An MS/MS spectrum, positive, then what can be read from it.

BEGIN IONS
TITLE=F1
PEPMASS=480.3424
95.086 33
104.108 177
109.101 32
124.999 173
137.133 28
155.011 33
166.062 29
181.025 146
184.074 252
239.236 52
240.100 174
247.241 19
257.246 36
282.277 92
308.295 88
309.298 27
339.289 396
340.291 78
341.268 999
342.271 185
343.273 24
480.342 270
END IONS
Best ion formula, uncertain: C24H51NO6P+. This scan alone may not settle the call. RT = 6.2 min.
Assigned peaks: 480.342 = C24H51NO6P+ (precursor); 339.289 = C21H39O3+ (loss of C3H12NO3P); 308.295 = C20H38NO+ (loss of C4H13O5P); 282.277 = C18H36NO+ (loss of C6H15O5P); 239.236 = C16H31O+; 181.025 = C5H10O5P+; 124.999 = C2H6O4P+; 104.108 = C5H14NO+

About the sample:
Source: Homo sapiens
Instrument: maXis
Sample: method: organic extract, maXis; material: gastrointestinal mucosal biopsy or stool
Project: Human dataset
